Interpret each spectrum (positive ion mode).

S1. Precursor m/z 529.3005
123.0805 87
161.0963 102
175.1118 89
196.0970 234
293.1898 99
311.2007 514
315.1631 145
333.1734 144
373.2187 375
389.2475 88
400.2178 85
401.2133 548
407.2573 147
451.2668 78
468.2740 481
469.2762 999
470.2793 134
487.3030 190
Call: Low-mass fragments fit 123.0805 C8H11O+. RT = 360 s

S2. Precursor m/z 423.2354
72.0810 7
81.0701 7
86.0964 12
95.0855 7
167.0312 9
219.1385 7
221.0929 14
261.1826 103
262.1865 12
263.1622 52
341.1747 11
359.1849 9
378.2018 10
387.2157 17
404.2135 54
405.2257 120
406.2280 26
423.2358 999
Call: Precursor loses H2O to 405.2257, C6H10O5 to 261.1826. Low-mass fragments fit 95.0855 C7H11+, 86.0964 C5H12N+, 81.0701 C6H9+, 72.0810 C4H10N+. RT = 220 s

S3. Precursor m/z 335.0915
270.0424 140
288.0528 135
291.0652 47 C18H11O4+ loss of C2H4O
293.0582 192
294.0613 51
299.0701 98 C20H11O3+ loss of 2 H2O
311.0688 41
317.0807 999 C20H13O4+ loss of H2O
318.0840 114
335.0911 392 C20H15O5+ (precursor)
Call: Ion C20H15O5+, likely [M+H]+ of C20H14O5; structure open. Confidence 0.87. RT = 272 s.
Possible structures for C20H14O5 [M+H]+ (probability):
O=C1C=Cc2c3c4c(c(O)ccc4c4ccc(O)c1c24)C(O)CC3O (in silico) 0.09
O=C1CC2C(=C3c4c2ccc(O)c4C(=O)CC3O)c2cccc(O)c21 (in silico) 0.04
something else 0.87

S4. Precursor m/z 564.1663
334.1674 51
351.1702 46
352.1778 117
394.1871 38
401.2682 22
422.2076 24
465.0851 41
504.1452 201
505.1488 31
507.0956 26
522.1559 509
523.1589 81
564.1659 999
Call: Precursor loses C2H2O to 522.1559, C2H4O2 to 504.1452. RT = 222 s

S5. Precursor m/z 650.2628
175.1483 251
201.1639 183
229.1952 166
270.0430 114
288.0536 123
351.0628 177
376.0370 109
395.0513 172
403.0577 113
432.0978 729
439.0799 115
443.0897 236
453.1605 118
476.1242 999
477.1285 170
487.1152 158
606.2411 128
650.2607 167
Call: No confident match or formula. RT = 355 s

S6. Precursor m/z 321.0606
81.0700 86
123.1169 110
143.0943 91
202.1076 105
203.0703 69 C12H11O3+ loss of C3H2O5
216.1229 70
231.0653 943 C13H11O4+ loss of C2H2O4
232.0688 76
256.0266 58
257.0450 340 C14H9O5+ loss of CH2O2 + H2O
259.0603 125 C14H11O5+ loss of CH2O3
260.1284 66
275.0566 75
277.0706 77 C14H13O6+ loss of CO2
279.0426 84
303.0500 999 C15H11O7+ loss of H2O
303.1606 72
304.0535 85
Call: Tentatively alternarian acid, COc1cc(O)c(C(=O)O)c(-c2c(C)cc(C(=O)O)oc2=O)c1 or a related isomer (C15H12O8, [M+H]+). Confidence 0.52. RT = 210 s

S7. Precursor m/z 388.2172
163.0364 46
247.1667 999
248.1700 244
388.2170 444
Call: Ion C21H32NaO5+, likely [M+Na]+ of C21H32O5; structure open. The selected precursor is its M+1 isotope peak. Confidence 0.86. RT = 268 s

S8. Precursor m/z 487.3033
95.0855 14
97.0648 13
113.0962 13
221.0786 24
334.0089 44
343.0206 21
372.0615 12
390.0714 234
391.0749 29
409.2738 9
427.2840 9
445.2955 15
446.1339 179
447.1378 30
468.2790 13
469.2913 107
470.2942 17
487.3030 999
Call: Ion C27H44NaO6+, likely [M+Na]+ of C27H44O6; structure open. RT = 357 s

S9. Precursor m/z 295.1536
67.0544 94 C5H7+
93.0699 74 C7H9+
95.0492 71 C6H7O+
95.0855 999 C7H11+
107.0856 63 C8H11+ loss of C8H12O5
127.0390 570 C6H7O3+ loss of C10H16O2
128.0423 64
147.1167 64 C11H15+ loss of C5H8O5
153.0546 960 C8H9O3+ loss of C8H14O2
156.1019 143
168.1018 165
171.1167 71 C13H15+ loss of C3H8O5
213.1274 107 C15H17O+ loss of CH6O4
231.1376 100 C15H19O2+ loss of CH2O2 + H2O
241.1223 75 C16H17O2+ loss of 3 H2O
249.1475 105
277.2165 91
295.1546 164 C16H23O5+ (precursor)
Call: Ion C16H23O5+, likely [M+H]+ of C16H22O5; structure open. Confidence 0.90. RT = 250 s

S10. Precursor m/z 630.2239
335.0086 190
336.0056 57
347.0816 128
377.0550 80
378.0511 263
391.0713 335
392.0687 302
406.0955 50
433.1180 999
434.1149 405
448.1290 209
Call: Formula candidates: C37H32N3O7+ 0.19. RT = 287 s

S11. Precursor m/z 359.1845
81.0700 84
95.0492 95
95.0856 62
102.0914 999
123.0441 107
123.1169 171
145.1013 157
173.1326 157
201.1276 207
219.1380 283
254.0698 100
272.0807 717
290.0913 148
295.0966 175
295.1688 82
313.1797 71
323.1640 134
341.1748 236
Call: Best ion formula, uncertain: C21H27O5+. RT = 233 s

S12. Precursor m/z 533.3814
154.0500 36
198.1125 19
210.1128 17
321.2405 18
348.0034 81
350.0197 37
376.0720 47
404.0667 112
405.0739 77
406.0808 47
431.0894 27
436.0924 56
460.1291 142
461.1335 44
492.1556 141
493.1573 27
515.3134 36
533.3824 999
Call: The ion is C30H54NaO6+. This scan alone may not settle the call. RT = 369 s

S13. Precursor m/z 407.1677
138.0550 53
164.0705 46
182.0813 84
275.1255 58 C14H20NaO4+ loss of C5H8O4
293.1108 266
294.1140 60
357.1307 95
375.1414 999 C18H24NaO7+ loss of CH4O
376.1444 131
388.2149 53
389.1924 105
407.1659 291 C19H28NaO8+ (precursor)
Call: Best ion formula, uncertain: C19H28NaO8+. This scan alone may not settle the call. Confidence 0.81. RT = 250 s

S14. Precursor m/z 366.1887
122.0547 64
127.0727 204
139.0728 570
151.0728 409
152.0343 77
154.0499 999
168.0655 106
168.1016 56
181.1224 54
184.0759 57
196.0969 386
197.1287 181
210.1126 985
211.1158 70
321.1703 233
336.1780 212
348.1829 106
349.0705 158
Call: Formula candidates: C17H29NNaO6+ 0.09. Precursor loses CH2O to 336.1780. Low-mass fragments fit 168.0655 C8H10NO3+, 154.0499 C7H8NO3+. RT = 204 s

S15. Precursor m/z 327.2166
69.0700 385 C5H9+
71.0856 570 C5H11+
81.0336 506 C5H5O+
83.0855 603 C6H11+
93.0699 406 C7H9+
95.0492 393 C6H7O+
95.0856 341 C7H11+
99.0805 449 C6H11O+
105.0700 357 C8H9+
123.0441 596 C7H7O2+
147.1168 999 C11H15+ loss of C7H16O5
153.1274 654 C10H17O+ loss of C8H14O4
163.1118 485 C11H15O+ loss of C7H16O4
193.1224 357 C12H17O2+ loss of C6H14O3
211.1326 349 C12H19O3+ loss of C6H12O2
253.9986 708
272.0092 373
275.2006 631
Call: Ion C18H31O5+, likely [M+H]+ of C18H30O5; structure open. Confidence 0.81. RT = 343 s

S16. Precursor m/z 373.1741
164.0682 245 C7H11NNaO2+
178.0839 272 C8H13NNaO2+ loss of C10H13NO3
313.1521 90 C16H22N2NaO3+ loss of C2H4O2
331.1627 999 C16H24N2NaO4+ loss of C2H2O
332.1658 104
373.1720 964 C18H26N2NaO5+ (precursor)
Call: Best ion formula, uncertain: C18H26N2NaO5+. Confidence 0.58. RT = 265 s.
Possible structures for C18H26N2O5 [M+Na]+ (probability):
COC(=O)C(Cc1ccc(O)cc1)NC(=O)C(CC(C)C)NC(C)=O 0.06
COc1ccc(N(CCC(=O)NCC2CCCO2)C(C)=O)c(OC)c1 0.05
COc1ccc(N(CCNC(=O)C2CCOCC2)C(C)=O)c(OC)c1 0.04
something else 0.85

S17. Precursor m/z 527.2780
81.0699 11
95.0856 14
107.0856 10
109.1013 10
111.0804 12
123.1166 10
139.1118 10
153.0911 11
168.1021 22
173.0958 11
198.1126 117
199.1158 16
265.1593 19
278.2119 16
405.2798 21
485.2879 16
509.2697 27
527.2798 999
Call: Formula candidates: C26H43N2O7S+ 0.82. If C26H43N2O7S+: fragment formulas: 509.2697 C26H41N2O6S+, 278.2119 C17H28NO2+, 265.1593 C19H21O+, 198.1126 C10H16NO3+, 173.0958 C12H13O+, 168.1021 C9H14NO2+, 153.0911 C9H13O2+, 139.1118 C9H15O+, 123.1166 C9H15+, 111.0804 C7H11O+, 109.1013 C8H13+, 107.0856 C8H11+, 95.0856 C7H11+, 81.0699 C6H9+. RT = 316 s

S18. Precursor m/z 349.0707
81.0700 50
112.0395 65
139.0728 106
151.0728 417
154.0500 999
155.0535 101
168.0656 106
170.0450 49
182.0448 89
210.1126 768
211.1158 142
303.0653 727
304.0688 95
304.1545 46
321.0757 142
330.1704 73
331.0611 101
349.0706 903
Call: Precursor loses H2O to 331.0611, CO to 321.0757, CH2O2 to 303.0653. Low-mass fragments fit 168.0656 C8H10NO3+, 154.0500 C7H8NO3+, 112.0395 C5H6NO2+, 81.0700 C6H9+. RT = 221 s

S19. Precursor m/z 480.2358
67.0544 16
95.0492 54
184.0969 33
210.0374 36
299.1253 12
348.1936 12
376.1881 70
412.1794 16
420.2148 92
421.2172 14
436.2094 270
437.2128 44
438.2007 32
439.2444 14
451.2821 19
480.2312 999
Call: Formula candidates: C26H35NNaO6+ 0.08. Precursor loses C2H4O2 to 420.2148. Low-mass fragments fit 95.0492 C6H7O+, 67.0544 C5H7+. RT = 349 s

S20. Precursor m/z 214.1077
57.0702 107 C4H9+ loss of C6H7NO4
85.0649 68 C5H9O+ loss of C5H7NO3
86.0965 74 C5H12N+ loss of C5H4O4
140.0350 41 C6H6NO3+ loss of C4H10O
172.0969 999 C8H14NO3+ loss of C2H2O
173.1003 46
196.0968 46 C10H14NO3+ loss of H2O
214.1077 227 C10H16NO4+ (precursor)
Call: Ion C10H16NO4+, likely [M+H]+ of C10H15NO4; structure open. Confidence 0.72. RT = 287 s

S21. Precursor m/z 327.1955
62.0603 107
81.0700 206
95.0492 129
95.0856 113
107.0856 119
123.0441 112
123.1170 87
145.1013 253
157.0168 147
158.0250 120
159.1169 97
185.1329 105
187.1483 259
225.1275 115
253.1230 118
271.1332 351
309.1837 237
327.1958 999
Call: Precursor loses C4H8 to 271.1332. Low-mass fragments fit 159.1169 C12H15+, 145.1013 C11H13+, 123.1170 C9H15+, 123.0441 C7H7O2+, 107.0856 C8H11+, 95.0856 C7H11+, 95.0492 C6H7O+, 81.0700 C6H9+, 62.0603 C2H8NO+. RT = 223 s

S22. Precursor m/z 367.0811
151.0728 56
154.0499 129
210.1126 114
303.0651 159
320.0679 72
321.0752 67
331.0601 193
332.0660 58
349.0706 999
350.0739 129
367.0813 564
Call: Formula candidates: C12H19N2O9S+ 0.12. Precursor loses H2O to 349.0706, 2 H2O to 331.0601, CH2O2 + H2O to 303.0651. Low-mass fragments fit 154.0499 C7H8NO3+. RT = 211 s

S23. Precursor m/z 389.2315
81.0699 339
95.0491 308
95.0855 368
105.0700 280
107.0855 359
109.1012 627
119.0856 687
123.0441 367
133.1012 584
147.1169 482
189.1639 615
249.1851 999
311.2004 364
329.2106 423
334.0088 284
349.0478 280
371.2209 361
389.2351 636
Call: Formula candidates: C23H33O5+ 0.90. If C23H33O5+: main product ions: 371.2209 C23H31O4+, 329.2106 C21H29O3+, 311.2004 C21H27O2+, 249.1851 C16H25O2+, 189.1639 C14H21+, 147.1169 C11H15+, 133.1012 C10H13+, 123.0441 C7H7O2+, 119.0856 C9H11+, 109.1012 C8H13+, 107.0855 C8H11+, 105.0700 C8H9+, 95.0855 C7H11+, 95.0491 C6H7O+, 81.0699 C6H9+. Precursor loses H2O to 371.2209, C2H4O2 to 329.2106. RT = 307 s

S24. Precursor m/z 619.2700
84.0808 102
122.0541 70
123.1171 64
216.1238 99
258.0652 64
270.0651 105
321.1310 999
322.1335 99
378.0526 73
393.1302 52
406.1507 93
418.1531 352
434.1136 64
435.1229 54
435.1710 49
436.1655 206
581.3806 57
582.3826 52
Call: Low-mass fragments fit 123.1171 C9H15+, 84.0808 C5H10N+. RT = 200 s

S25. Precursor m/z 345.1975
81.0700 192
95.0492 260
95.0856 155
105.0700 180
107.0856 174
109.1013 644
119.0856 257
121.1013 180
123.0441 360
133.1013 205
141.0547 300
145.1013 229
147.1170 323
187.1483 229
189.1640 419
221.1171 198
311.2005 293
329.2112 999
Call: Low-mass fragments fit 147.1170 C11H15+, 145.1013 C11H13+, 141.0547 C7H9O3+, 133.1013 C10H13+, 123.0441 C7H7O2+, 121.1013 C9H13+, 119.0856 C9H11+, 109.1013 C8H13+, 107.0856 C8H11+, 105.0700 C8H9+, 95.0856 C7H11+, 95.0492 C6H7O+, 81.0700 C6H9+. RT = 290 s

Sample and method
Species: Alternaria
Instrument: Q Exactive
Run details: material: fungal culture extract; extract: ethyl acetate; method: C18 reverse phase, positive ESI, Q Exactive; time: 3 weeks
Study: Chemical and Genetic Fungal Diversity
